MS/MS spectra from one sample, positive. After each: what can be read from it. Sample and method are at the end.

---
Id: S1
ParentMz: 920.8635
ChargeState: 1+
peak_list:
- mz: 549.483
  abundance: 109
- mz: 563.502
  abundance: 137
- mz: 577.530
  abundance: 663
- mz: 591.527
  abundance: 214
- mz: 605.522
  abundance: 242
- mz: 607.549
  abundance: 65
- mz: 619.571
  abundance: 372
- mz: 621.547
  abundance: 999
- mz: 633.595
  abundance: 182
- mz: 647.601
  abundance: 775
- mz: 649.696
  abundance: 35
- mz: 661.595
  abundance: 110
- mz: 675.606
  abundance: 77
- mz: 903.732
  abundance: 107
Likely formula C58H110O6 ([M+NH4]+, ion C58H114NO6+). Elutes at 1770 s.

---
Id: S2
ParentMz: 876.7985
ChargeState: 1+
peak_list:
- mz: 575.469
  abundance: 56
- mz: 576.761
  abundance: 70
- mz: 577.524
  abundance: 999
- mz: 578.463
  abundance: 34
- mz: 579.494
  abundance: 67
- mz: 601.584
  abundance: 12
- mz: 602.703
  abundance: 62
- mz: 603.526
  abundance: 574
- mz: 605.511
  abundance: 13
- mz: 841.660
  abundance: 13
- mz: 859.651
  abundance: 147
Best ion formula, uncertain: C55H106NO6+. Elutes at 1774 s.

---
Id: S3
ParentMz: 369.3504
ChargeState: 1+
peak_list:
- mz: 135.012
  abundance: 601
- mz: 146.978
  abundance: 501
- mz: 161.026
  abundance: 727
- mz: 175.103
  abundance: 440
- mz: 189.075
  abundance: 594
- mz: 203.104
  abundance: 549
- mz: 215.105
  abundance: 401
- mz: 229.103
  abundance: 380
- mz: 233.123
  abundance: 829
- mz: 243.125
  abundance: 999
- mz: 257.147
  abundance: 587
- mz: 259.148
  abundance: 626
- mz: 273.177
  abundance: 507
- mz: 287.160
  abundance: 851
The ion is C27H45+. A better scan would help confirm this. Much of the strong signal is not assigned to this ion. Elutes at 1780 s.

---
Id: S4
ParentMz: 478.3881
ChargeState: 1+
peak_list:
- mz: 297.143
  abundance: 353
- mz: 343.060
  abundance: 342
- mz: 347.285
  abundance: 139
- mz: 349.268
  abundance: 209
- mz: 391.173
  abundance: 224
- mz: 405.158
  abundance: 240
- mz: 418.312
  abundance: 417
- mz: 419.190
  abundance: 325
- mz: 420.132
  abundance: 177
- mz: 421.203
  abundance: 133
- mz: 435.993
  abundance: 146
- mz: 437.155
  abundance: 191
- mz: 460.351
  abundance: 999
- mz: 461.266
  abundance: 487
Best ion formula, uncertain: C29H52NO4+. A better scan would help confirm this. Much of the strong signal is not assigned to this ion. Elutes at 1781 s.

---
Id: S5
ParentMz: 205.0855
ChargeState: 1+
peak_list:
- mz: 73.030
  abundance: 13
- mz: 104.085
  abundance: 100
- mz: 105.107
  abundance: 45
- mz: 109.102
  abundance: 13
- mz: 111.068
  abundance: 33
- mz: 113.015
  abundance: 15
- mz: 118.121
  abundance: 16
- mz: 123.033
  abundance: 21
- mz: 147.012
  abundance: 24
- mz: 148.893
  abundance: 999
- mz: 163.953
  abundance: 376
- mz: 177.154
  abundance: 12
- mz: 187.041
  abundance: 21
Best ion formula, uncertain: C12H13O3+. A better scan would help confirm this. Much of the strong signal is not assigned to this ion. Elutes at 1784 s.

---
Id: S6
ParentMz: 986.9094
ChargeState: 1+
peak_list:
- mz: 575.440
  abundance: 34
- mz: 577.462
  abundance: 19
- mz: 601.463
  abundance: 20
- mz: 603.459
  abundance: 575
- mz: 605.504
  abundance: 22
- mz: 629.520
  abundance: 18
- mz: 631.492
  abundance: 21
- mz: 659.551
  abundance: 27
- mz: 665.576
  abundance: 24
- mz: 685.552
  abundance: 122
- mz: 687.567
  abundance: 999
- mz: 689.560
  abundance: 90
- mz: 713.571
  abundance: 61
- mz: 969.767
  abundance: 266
Best ion formula, uncertain: C63H120NO6+. Much of the strong signal is not assigned to this ion. Elutes at 1785 s.

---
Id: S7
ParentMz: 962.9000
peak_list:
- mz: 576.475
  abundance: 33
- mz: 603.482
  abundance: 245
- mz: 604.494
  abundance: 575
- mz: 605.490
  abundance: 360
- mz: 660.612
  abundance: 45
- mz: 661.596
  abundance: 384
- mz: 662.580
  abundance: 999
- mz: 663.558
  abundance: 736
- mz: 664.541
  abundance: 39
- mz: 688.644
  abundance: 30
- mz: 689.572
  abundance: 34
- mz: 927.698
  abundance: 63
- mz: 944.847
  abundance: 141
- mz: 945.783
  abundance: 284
Best ion formula, uncertain: C61H118NO6+. What was isolated is the M+2 isotope of that ion. Elutes at 1791 s.

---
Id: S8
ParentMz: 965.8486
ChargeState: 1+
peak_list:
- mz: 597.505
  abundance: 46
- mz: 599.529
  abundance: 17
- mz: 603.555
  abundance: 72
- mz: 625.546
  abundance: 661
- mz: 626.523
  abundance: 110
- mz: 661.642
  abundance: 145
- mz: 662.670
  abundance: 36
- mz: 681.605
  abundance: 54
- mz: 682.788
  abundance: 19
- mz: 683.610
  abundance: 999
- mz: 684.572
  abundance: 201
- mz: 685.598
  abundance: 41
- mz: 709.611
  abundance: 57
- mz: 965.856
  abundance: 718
The ion is C61H114NaO6+. A better scan would help confirm this. Elutes at 1791 s.

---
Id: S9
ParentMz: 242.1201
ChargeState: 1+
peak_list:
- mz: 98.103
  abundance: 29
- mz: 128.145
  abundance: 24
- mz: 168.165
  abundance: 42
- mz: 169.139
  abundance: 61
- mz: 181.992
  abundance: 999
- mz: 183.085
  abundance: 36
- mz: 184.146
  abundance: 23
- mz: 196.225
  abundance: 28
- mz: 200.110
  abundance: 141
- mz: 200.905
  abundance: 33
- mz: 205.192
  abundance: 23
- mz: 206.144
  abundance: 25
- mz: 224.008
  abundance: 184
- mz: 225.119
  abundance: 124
Best ion formula, uncertain: C12H20NO2S+. A better scan would help confirm this. Much of the strong signal is not assigned to this ion. Elutes at 1810 s.

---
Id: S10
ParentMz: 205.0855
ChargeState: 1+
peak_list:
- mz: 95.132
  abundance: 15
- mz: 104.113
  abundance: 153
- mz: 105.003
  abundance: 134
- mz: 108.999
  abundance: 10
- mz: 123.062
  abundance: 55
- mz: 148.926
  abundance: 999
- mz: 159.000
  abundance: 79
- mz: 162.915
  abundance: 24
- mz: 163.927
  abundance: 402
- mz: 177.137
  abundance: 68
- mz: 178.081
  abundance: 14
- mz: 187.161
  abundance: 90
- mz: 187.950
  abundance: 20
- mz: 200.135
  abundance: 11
Best ion formula, uncertain: C12H13O3+. A better scan would help confirm this. Much of the strong signal is not assigned to this ion. Elutes at 1813 s.

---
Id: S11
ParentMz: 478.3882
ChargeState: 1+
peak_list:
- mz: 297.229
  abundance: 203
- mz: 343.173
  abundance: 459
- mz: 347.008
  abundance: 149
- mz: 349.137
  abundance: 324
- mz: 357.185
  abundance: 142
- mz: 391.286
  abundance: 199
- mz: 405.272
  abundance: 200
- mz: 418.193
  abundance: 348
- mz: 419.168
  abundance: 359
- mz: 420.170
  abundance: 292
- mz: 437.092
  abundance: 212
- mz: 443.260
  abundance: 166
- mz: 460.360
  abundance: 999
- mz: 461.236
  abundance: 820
Best ion formula, uncertain: C29H52NO4+. Much of the strong signal is not assigned to this ion. Elutes at 1820 s.

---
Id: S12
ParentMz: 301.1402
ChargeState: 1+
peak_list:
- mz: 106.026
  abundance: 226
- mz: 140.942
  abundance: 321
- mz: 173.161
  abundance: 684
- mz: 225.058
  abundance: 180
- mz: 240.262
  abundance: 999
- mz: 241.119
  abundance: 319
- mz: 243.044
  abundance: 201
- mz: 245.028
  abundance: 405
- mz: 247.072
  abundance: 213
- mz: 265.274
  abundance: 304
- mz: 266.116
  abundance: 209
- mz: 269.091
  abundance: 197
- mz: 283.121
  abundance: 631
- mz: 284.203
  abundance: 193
Best ion formula, uncertain: C16H22NaO4+. A better scan would help confirm this. Much of the strong signal is not assigned to this ion. Elutes at 1821 s.

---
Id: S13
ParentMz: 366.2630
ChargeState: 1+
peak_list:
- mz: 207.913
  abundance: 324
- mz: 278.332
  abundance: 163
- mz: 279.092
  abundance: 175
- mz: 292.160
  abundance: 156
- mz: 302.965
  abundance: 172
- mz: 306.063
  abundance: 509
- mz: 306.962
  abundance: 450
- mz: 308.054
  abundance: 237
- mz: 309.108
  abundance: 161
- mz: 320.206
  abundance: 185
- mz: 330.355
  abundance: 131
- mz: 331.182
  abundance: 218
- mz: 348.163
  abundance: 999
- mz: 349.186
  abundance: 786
Best ion formula, uncertain: C21H36NO4+. Much of the strong signal is not assigned to this ion. Elutes at 1827 s.

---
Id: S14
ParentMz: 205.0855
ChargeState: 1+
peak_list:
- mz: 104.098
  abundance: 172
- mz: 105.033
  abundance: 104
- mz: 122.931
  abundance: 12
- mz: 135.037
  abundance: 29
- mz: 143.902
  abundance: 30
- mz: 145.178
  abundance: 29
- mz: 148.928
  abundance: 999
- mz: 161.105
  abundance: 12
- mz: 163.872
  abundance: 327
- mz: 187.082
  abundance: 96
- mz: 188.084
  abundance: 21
Best ion formula, uncertain: C12H13O3+. A better scan would help confirm this. Much of the strong signal is not assigned to this ion. Elutes at 1834 s.

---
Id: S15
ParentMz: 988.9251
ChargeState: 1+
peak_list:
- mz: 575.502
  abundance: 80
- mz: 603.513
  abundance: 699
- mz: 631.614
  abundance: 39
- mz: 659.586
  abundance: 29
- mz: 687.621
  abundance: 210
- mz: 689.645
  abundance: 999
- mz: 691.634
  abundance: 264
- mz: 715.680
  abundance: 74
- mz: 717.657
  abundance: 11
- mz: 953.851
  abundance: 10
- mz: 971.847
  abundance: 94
Best ion formula, uncertain: C63H122NO6+. Elutes at 1844 s.

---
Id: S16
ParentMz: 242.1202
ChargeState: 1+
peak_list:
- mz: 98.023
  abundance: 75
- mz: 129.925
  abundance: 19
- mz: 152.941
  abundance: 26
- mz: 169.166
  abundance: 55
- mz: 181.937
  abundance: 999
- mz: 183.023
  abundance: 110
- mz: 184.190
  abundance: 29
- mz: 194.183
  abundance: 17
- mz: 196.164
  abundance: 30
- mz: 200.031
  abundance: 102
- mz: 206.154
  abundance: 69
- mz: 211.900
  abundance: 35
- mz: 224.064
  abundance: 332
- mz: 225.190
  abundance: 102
Best ion formula, uncertain: C12H20NO2S+. A better scan would help confirm this. Much of the strong signal is not assigned to this ion. Elutes at 1857 s.

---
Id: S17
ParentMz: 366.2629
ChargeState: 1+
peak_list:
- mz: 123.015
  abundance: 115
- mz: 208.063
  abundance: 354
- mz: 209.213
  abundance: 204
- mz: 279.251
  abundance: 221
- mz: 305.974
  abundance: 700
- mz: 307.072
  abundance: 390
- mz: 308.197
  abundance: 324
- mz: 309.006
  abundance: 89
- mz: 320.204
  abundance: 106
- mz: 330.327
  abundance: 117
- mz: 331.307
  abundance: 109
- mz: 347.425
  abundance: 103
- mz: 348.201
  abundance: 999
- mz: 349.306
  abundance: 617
Best ion formula, uncertain: C21H36NO4+. Much of the strong signal is not assigned to this ion. Elutes at 1861 s.

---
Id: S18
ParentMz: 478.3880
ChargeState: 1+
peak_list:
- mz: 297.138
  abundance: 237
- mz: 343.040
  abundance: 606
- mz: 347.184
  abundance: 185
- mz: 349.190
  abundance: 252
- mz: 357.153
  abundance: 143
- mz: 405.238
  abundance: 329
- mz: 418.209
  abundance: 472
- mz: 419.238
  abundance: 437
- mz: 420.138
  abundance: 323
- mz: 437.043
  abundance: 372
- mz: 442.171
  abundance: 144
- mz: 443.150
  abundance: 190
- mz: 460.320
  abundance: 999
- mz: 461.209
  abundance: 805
Best ion formula, uncertain: C29H52NO4+. A better scan would help confirm this. Much of the strong signal is not assigned to this ion. Elutes at 1865 s.

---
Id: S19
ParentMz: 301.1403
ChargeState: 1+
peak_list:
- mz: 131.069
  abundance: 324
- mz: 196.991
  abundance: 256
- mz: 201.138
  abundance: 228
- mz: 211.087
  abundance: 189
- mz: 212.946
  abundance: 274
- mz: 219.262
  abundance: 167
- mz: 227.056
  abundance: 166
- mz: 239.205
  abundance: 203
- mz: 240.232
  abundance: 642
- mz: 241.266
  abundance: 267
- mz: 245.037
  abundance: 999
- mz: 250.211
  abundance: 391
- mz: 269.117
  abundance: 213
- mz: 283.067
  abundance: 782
Best ion formula, uncertain: C16H22NaO4+. A better scan would help confirm this. Much of the strong signal is not assigned to this ion. Elutes at 1867 s.

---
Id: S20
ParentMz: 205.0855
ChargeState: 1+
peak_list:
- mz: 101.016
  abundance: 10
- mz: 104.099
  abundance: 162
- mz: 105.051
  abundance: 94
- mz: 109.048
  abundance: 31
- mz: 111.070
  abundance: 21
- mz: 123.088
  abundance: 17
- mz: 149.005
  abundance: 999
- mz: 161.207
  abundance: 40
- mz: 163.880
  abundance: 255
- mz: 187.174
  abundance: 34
Best ion formula, uncertain: C12H13O3+. A better scan would help confirm this. Much of the strong signal is not assigned to this ion. Elutes at 1867 s.

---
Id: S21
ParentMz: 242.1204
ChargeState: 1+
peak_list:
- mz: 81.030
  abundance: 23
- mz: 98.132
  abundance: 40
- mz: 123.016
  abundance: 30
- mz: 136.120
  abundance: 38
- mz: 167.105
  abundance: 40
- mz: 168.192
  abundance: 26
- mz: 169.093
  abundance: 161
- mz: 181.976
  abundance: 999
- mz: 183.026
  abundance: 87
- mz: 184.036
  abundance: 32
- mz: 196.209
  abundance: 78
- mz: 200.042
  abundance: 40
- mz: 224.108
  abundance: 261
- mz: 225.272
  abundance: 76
Best ion formula, uncertain: C12H20NO2S+. A better scan would help confirm this. Much of the strong signal is not assigned to this ion. Elutes at 1880 s.

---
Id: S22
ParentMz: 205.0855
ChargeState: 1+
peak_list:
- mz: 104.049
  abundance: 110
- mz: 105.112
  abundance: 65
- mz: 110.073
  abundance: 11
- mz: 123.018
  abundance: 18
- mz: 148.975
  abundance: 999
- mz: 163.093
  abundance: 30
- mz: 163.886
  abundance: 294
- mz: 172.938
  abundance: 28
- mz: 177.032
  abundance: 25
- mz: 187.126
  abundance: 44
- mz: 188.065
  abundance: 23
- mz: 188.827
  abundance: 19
Best ion formula, uncertain: C12H13O3+. A better scan would help confirm this. Much of the strong signal is not assigned to this ion. Elutes at 1892 s.

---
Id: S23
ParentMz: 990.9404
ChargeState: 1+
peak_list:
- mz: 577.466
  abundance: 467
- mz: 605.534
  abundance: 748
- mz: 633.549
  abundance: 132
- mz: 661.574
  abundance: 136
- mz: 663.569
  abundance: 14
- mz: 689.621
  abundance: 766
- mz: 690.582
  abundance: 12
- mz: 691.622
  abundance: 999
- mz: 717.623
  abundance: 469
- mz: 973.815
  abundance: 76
Likely formula C63H120O6 ([M+NH4]+, ion C63H124NO6+). Much of the strong signal is not assigned to this ion. Elutes at 1895 s.

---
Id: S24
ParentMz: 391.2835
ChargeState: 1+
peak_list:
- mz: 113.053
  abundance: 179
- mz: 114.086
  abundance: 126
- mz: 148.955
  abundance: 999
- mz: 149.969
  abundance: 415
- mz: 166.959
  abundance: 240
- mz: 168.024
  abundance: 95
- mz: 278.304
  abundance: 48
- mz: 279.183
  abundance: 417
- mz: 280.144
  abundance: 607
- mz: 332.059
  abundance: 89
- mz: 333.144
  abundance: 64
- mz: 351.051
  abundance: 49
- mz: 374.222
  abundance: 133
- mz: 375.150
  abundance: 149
Best ion formula, uncertain: C24H39O4+. A better scan would help confirm this. Much of the strong signal is not assigned to this ion. Elutes at 1897 s.

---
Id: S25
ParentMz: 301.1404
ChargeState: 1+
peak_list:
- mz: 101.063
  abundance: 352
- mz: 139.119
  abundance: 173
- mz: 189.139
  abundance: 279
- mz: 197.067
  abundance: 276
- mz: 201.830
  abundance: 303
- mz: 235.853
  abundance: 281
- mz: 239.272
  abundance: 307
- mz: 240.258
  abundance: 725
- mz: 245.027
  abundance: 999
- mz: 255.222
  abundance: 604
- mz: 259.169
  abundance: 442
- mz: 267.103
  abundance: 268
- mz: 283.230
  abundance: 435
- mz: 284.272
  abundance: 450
Best ion formula, uncertain: C16H22NaO4+. A better scan would help confirm this. Much of the strong signal is not assigned to this ion. Elutes at 1903 s.

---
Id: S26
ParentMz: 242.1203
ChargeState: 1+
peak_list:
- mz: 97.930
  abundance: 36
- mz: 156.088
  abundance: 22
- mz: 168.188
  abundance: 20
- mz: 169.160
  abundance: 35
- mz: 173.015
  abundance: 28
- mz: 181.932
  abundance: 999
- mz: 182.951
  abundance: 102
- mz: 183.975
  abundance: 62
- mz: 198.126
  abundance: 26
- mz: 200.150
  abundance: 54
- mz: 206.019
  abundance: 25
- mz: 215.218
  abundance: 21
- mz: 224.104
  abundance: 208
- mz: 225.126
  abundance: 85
Best ion formula, uncertain: C12H20NO2S+. A better scan would help confirm this. Much of the strong signal is not assigned to this ion. Elutes at 1906 s.

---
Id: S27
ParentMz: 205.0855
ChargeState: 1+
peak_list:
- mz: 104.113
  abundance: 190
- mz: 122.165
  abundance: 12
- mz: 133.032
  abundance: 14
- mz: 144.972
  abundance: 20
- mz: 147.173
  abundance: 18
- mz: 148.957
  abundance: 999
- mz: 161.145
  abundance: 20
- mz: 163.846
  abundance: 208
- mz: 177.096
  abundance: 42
Best ion formula, uncertain: C12H13O3+. A better scan would help confirm this. Much of the strong signal is not assigned to this ion. Elutes at 1916 s.

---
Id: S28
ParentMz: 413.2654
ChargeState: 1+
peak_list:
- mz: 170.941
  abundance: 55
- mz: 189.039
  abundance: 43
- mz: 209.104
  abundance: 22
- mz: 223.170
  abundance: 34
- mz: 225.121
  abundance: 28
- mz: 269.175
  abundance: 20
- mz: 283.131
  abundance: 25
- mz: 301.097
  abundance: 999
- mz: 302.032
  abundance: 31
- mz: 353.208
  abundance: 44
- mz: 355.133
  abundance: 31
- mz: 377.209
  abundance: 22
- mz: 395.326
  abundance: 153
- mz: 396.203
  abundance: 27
The ion is C24H38NaO4+. This ion alone may not settle the call. Much of the strong signal is not assigned to this ion. Elutes at 1917 s.

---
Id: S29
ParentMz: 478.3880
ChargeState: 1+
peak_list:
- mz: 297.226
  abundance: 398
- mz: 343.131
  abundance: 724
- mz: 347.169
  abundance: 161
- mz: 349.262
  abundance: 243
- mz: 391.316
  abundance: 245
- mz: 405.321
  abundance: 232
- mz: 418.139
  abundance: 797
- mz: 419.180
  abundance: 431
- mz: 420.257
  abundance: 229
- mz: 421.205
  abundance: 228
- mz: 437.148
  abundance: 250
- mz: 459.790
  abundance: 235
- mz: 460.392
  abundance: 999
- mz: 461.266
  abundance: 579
Best ion formula, uncertain: C29H52NO4+. A better scan would help confirm this. Much of the strong signal is not assigned to this ion. Elutes at 1920 s.

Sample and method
Species: Homo sapiens
Instrument: LTQ Velos ETD
Material: blood plasma
Method: LC-MS/MS lipidomics, positive mode
Clinical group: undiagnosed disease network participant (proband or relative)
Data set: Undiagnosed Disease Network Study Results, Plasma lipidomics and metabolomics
